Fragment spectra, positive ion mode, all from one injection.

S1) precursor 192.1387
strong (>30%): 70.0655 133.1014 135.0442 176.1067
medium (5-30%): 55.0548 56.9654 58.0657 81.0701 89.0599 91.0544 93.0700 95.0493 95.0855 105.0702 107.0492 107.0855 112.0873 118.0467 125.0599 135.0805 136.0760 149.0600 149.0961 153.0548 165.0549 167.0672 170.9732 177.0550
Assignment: Tentative composition C12H18NO+. RT = 63 s.
Peak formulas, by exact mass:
- 176.1067 C11H14NO+ (CH4 lost)
- 149.0961 C10H13O+ (C2H5N lost)
- 136.0760 C8H10NO+ (C4H8 lost)
- 135.0805 C9H11O+ (C3H7N lost)
- 107.0855 C8H11+ (C4H7NO lost)
- 107.0492 C7H7O+ (C5H11N lost)
- 105.0702 C8H9+ (C4H9NO lost)
- 95.0855 C7H11+ (C5H7NO lost)
- 95.0493 C6H7O+ (C6H11N lost)
- 93.0700 C7H9+ (C5H9NO lost)
- 91.0544 C7H7+
- 81.0701 C6H9+
- 70.0655 C4H8N+
- 58.0657 C3H8N+
- 55.0548 C4H7+

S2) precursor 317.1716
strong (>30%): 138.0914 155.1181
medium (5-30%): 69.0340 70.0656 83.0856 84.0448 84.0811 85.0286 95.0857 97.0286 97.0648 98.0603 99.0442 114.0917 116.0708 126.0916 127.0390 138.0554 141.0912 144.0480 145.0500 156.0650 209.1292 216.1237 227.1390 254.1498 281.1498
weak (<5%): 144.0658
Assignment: C14H25N2O6+; most likely C14H24N2O6 as [M+H]+. No structure assigned. RT = 63 s.
Peak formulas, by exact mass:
- 281.1498 C14H21N2O4+ (2 H2O lost)
- 227.1390 C11H19N2O3+ (C3H6O3 lost)
- 216.1237 C10H18NO4+
- 209.1292 C11H17N2O2+
- 156.0650 C7H10NO3+
- 155.1181 C8H15N2O+
- 145.0500 C6H9O4+
- 144.0658 C6H10NO3+
- 141.0912 C8H13O2+
- 138.0914 C8H12NO+
- 138.0554 C7H8NO2+
- 127.0390 C6H7O3+
- 126.0916 C7H12NO+
- 116.0708 C5H10NO2+
- 114.0917 C6H12NO+
- 99.0442 C5H7O2+
- 98.0603 C5H8NO+
- 97.0648 C6H9O+
- 97.0286 C5H5O2+
- 95.0857 C7H11+
- 85.0286 C4H5O2+
- 84.0811 C5H10N+
- 84.0448 C4H6NO+
- 83.0856 C6H11+
- 70.0656 C4H8N+
- 69.0340 C4H5O+

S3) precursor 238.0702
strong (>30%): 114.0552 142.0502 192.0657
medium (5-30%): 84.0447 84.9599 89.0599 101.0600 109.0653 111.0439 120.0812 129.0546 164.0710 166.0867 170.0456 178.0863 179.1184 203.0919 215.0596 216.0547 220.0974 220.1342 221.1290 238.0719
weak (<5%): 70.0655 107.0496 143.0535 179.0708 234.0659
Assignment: [M+H]+ of C11H11NO5; best candidate, uncertain: O=C(CN1C(=O)CCC1C(=O)O)c1ccco1. RT = 63 s.
Peak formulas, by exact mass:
- 238.0719 C11H12NO5+ precursor
- 192.0657 C10H10NO3+ (CH2O2 lost)
- 179.0708 C10H11O3+ (CHNO2 lost)
- 170.0456 C7H8NO4+ (C4H4O lost)
- 166.0867 C9H12NO2+ (C2O3 lost)
- 164.0710 C9H10NO2+ (C2H2O3 lost)
- 142.0502 C6H8NO3+ (C5H4O2 lost)
- 129.0546 C6H9O3+
- 120.0812 C8H10N+
- 114.0552 C5H8NO2+
- 111.0439 C6H7O2+
- 109.0653 C7H9O+
- 107.0496 C7H7O+
- 101.0600 C5H9O2+
- 84.0447 C4H6NO+
- 70.0655 C4H8N+
Structure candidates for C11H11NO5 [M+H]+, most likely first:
- O=C(CN1C(=O)CCC1C(=O)O)c1ccco1 0.54
- none of these 0.46

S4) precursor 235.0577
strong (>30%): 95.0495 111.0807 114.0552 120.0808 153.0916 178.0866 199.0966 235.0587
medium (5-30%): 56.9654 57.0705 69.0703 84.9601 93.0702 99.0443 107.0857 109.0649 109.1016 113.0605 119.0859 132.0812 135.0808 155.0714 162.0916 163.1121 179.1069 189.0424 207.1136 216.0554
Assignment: Small ions: 155.0714 C8H11O3+, 135.0808 C9H11O+, 114.0552 C5H8NO2+, 113.0605 C6H9O2+, 107.0857 C8H11+, 95.0495 C6H7O+, 93.0702 C7H9+, 69.0703 C5H9+, 57.0705 C4H9+. RT = 63 s

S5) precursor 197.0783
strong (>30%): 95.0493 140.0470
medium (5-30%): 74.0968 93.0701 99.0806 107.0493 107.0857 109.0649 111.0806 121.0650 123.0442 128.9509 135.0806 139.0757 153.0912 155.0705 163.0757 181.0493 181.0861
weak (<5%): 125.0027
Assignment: Tentative composition C10H13O4+. RT = 64 s.
Peak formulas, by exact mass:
- 181.0493 C9H9O4+ (CH4 lost)
- 155.0705 C8H11O3+ (C2H2O lost)
- 153.0912 C9H13O2+ (CO2 lost)
- 140.0470 C7H8O3+•
- 139.0757 C8H11O2+ (C2H2O2 lost)
- 135.0806 C9H11O+ (CH2O3 lost)
- 123.0442 C7H7O2+ (C3H6O2 lost)
- 121.0650 C8H9O+ (C2H4O3 lost)
- 111.0806 C7H11O+ (C3H2O3 lost)
- 109.0649 C7H9O+ (C3H4O3 lost)
- 107.0857 C8H11+ (C2H2O4 lost)
- 107.0493 C7H7O+ (C3H6O3 lost)
- 99.0806 C6H11O+ (C4H2O3 lost)
- 95.0493 C6H7O+
- 93.0701 C7H9+

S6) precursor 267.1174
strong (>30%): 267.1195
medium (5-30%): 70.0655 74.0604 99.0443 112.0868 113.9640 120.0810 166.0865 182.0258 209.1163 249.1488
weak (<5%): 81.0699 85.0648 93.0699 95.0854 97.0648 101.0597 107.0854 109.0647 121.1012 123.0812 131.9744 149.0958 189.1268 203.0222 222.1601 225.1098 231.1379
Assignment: Small ions: 120.0810 C8H10N+, 112.0868 C5H10N3+, 107.0854 C8H11+, 95.0854 C7H11+, 93.0699 C7H9+, 81.0699 C6H9+, 74.0604 C3H8NO+, 70.0655 C4H8N+. Often a marker: 120.0810 (phenylalanine immonium), 70.0655 (proline immonium); isomers are possible. RT = 64 s

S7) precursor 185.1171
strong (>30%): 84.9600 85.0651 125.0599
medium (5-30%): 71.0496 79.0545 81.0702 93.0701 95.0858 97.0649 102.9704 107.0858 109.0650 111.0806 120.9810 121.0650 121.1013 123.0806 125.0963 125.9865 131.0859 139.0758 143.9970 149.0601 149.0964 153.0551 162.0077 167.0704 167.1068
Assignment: C10H17O3+; most likely C10H16O3 as [M+H]+. No structure assigned. RT = 64 s.
Peak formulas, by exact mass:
- 167.1068 C10H15O2+ (H2O lost)
- 149.0964 C10H13O+ (2 H2O lost)
- 139.0758 C8H11O2+ (C2H6O lost)
- 131.0859 C10H11+ (3 H2O lost)
- 125.0599 C7H9O2+ (C3H8O lost)
- 121.0650 C8H9O+ (C2H8O2 lost)
- 111.0806 C7H11O+ (C3H6O2 lost)
- 109.0650 C7H9O+ (C3H8O2 lost)
- 107.0858 C8H11+ (C2H6O3 lost)
- 97.0649 C6H9O+ (C4H8O2 lost)
- 95.0858 C7H11+ (C3H6O3 lost)
- 93.0701 C7H9+ (C3H8O3 lost)
- 85.0651 C5H9O+
- 81.0702 C6H9+
- 79.0545 C6H7+
- 71.0496 C4H7O+

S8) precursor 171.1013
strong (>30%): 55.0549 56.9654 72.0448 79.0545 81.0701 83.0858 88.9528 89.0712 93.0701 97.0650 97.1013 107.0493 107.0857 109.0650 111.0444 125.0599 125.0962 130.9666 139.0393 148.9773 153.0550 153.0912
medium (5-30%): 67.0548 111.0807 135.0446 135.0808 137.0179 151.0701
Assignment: Precursor loses H2O to 153.0912, C2H6O to 125.0599, CH2O2 + H2O to 107.0857, C2H2O3 to 97.1013. Small ions: 107.0857 C8H11+, 97.1013 C7H13+, 93.0701 C7H9+, 83.0858 C6H11+, 81.0701 C6H9+, 79.0545 C6H7+, 67.0548 C5H7+, 55.0549 C4H7+. RT = 65 s

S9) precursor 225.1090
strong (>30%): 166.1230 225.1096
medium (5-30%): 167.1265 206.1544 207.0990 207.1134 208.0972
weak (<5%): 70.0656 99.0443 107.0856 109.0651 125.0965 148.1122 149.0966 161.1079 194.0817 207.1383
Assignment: Tentative composition C10H18NaO4+. RT = 66 s

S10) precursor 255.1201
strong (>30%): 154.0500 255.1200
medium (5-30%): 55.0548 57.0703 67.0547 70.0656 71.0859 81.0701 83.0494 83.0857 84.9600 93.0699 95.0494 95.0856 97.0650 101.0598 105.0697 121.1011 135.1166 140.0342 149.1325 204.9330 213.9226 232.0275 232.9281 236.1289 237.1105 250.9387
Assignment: Precursor loses H2O to 237.1105. Small ions: 105.0697 C8H9+, 95.0856 C7H11+, 93.0699 C7H9+, 83.0857 C6H11+, 81.0701 C6H9+, 71.0859 C5H11+, 70.0656 C4H8N+, 67.0547 C5H7+, 57.0703 C4H9+, 55.0548 C4H7+. Often a marker: 70.0656 (proline immonium); isomers are possible. RT = 66 s

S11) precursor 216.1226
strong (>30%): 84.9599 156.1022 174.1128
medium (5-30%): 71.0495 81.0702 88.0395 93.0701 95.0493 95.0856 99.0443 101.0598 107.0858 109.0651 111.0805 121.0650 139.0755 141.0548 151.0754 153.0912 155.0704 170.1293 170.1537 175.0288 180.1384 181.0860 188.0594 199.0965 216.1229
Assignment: Tentative composition C10H18NO4+. RT = 66 s.
Peak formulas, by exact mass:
- 216.1229 C10H18NO4+ precursor
- 199.0965 C10H15O4+ (NH3 lost)
- 181.0860 C10H13O3+ (H2O + NH3 lost)
- 174.1128 C8H16NO3+ (C2H2O lost)
- 156.1022 C8H14NO2+ (C2H4O2 lost)
- 155.0704 C8H11O3+ (C2H7NO lost)
- 153.0912 C9H13O2+ (CH5NO2 lost)
- 151.0754 C9H11O2+ (CH7NO2 lost)
- 141.0548 C7H9O3+ (C3H9NO lost)
- 139.0755 C8H11O2+ (C2H7NO2 lost)
- 121.0650 C8H9O+ (C2H9NO3 lost)
- 111.0805 C7H11O+
- 109.0651 C7H9O+
- 107.0858 C8H11+
- 101.0598 C5H9O2+
- 99.0443 C5H7O2+
- 95.0856 C7H11+
- 95.0493 C6H7O+
- 93.0701 C7H9+
- 88.0395 C3H6NO2+
- 81.0702 C6H9+
- 71.0495 C4H7O+

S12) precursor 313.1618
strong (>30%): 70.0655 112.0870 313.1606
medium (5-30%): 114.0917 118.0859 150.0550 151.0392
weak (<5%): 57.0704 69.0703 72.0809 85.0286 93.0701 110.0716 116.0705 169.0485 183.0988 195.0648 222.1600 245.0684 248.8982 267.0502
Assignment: Small ions: 118.0859 C5H12NO2+, 116.0705 C5H10NO2+, 114.0917 C6H12NO+, 72.0809 C4H10N+, 70.0655 C4H8N+. Often a marker: 70.0655 (proline immonium); isomers are possible. RT = 67 s

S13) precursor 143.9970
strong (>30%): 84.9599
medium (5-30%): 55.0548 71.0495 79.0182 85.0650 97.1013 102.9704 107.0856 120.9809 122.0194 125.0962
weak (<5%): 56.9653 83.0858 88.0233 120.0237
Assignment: Likely calcium adduct ion: CaC3H6NO3+. RT = 67 s

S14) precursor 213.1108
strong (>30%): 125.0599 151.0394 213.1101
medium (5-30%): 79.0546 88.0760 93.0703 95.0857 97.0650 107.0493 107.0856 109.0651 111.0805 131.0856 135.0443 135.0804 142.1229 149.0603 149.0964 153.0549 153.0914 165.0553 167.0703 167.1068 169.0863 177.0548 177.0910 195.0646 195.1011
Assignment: Precursor loses H2O to 195.1011, 2 H2O to 177.0910. Small ions: 107.0856 C8H11+, 95.0857 C7H11+, 93.0703 C7H9+, 88.0760 C4H10NO+, 79.0546 C6H7+. RT = 68 s

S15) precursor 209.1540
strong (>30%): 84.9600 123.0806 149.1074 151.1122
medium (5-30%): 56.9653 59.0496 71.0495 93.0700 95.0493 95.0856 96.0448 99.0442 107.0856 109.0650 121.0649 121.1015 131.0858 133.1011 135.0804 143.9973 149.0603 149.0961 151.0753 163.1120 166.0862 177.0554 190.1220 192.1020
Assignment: Precursor loses C2H6O to 163.1120. Small ions: 151.1122 C10H15O+, 149.1074 C9H13N2+, 107.0856 C8H11+, 95.0856 C7H11+, 93.0700 C7H9+, 71.0495 C4H7O+, 59.0496 C3H7O+. RT = 69 s

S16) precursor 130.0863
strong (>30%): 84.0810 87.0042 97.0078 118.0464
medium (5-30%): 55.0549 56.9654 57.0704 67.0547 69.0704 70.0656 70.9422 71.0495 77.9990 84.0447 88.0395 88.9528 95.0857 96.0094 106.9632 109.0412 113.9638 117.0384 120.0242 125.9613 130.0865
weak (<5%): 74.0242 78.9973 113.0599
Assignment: C6H12NO2+; most likely C6H11NO2 as [M+H]+. No structure assigned. Some main peaks are unassigned, so the spectrum may be mixed. RT = 69 s

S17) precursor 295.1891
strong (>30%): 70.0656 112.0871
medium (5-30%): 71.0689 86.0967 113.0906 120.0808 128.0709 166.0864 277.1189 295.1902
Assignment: Small ions: 120.0808 C8H10N+, 86.0967 C5H12N+, 70.0656 C4H8N+. Often a marker: 86.0967 (leucine or isoleucine immonium), 70.0656 (proline immonium); isomers are possible. RT = 71 s

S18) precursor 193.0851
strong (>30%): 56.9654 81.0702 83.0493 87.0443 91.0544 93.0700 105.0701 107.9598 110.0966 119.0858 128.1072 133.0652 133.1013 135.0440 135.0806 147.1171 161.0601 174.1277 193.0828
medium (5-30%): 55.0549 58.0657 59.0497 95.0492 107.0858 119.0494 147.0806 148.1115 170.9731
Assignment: Tentative composition C11H13O3+. A better scan would help confirm this. RT = 71 s.
Peak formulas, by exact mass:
- 161.0601 C10H9O2+ (CH4O lost)
- 147.0806 C10H11O+ (CH2O2 lost)
- 135.0806 C9H11O+ (C2H2O2 lost)
- 135.0440 C8H7O2+ (C3H6O lost)
- 133.0652 C9H9O+ (C2H4O2 lost)
- 119.0858 C9H11+ (C2H2O3 lost)
- 119.0494 C8H7O+ (C3H6O2 lost)
- 107.0858 C8H11+ (C3H2O3 lost)
- 105.0701 C8H9+ (C3H4O3 lost)
- 95.0492 C6H7O+ (C5H6O2 lost)
- 93.0700 C7H9+
- 91.0544 C7H7+
- 87.0443 C4H7O2+
- 83.0493 C5H7O+
- 81.0702 C6H9+
- 59.0497 C3H7O+
- 55.0549 C4H7+

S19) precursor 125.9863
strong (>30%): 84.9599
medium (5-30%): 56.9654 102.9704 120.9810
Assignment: Likely calcium adduct ion: CaC3H4NO2+. RT = 71 s

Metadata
Sample origin: Homo sapiens
Mass spectrometer: Q Exactive
Sample: material: feces; extract: ethanol-water (9:1); method: C18 positive ESI, Q Exactive; clinical group: healthy
Title: Amerindians UrbanizationGradient
Tags: feces, urine, skin, urban
Accession: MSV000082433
